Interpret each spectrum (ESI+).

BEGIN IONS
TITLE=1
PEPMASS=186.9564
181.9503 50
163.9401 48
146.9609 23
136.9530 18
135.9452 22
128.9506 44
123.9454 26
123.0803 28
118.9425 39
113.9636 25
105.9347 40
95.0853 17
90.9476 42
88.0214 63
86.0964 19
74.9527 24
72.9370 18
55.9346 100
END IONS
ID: Reads as inorganic or metal-containing ion. Elutes at 2.9 min.

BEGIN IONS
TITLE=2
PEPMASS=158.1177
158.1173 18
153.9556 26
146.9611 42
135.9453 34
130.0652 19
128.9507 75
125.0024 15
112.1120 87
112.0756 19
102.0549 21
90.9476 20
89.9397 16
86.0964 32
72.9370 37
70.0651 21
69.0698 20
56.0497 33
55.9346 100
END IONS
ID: Composition C8H16NO2+; not identified further. This scan alone may not settle the call. Much of the strong signal is not assigned to this ion. Elutes at 2.9 min.

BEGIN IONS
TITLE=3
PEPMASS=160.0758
160.0755 25 precursor
132.0807 36 C9H10N+
131.9741 17
131.0726 6
130.0654 10 C9H8N+ indolylmethyl (quinolinium)
128.0342 7
118.0650 100 C8H8N+
117.0571 10 C8H7N+•
115.0387 5
114.0910 10
113.9636 48
100.0393 21
90.9477 6
86.0963 9
72.9370 12
69.0700 11
56.9424 16
55.9346 6
END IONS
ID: [M+H]+ of C10H9NO, probably Indole-3-acetaldehyde, O=CCc1c[nH]c2ccccc12. Likely class: Indoles and derivatives. Elutes at 3.0 min.
Chance of each structure for C10H9NO [M+H]+: Indole-3-acetaldehyde, O=CCc1c[nH]c2ccccc12 85%; other 15%

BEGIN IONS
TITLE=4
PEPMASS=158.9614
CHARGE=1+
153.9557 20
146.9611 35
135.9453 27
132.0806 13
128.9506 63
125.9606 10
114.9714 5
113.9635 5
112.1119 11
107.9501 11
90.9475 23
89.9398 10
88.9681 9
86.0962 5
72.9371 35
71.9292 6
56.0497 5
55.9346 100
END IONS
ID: Reads as inorganic or metal-containing ion. Elutes at 3.0 min.

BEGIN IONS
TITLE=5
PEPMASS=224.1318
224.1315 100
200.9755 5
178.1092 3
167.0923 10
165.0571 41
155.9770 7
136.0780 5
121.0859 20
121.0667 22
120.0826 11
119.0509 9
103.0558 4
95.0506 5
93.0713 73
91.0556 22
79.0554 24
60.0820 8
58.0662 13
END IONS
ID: Precursor loses C3H9N to 165.0571. By mass alone: 121.0859 C5H13O3+. No formula scored well. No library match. Elutes at 3.0 min.

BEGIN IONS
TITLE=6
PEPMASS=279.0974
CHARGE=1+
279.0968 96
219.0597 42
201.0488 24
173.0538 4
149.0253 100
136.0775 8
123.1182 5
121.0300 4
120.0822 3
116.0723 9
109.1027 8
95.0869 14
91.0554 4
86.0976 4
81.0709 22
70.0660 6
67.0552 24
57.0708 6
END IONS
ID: Best ion formula, uncertain: C13H15N2O5+. This spectrum alone may not be enough to confirm it. Elutes at 3.0 min.

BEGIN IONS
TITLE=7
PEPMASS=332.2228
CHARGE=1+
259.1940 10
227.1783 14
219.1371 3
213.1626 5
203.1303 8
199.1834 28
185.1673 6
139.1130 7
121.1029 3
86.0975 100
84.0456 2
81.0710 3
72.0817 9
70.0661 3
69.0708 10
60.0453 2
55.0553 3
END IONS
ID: Best ion formula, uncertain: C20H30NO3+. This spectrum alone may not be enough to confirm it. Elutes at 3.0 min.

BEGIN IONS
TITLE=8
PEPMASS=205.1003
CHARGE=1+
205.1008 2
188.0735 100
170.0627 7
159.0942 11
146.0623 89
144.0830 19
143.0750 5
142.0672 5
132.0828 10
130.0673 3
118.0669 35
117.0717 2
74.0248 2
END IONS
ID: Precursor loses NH3 to 188.0735, CH2O2 to 159.0942. No formula scored well. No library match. Elutes at 3.0 min.

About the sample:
Organism: Mus musculus
Mass spectrometer: Q Exactive
Title: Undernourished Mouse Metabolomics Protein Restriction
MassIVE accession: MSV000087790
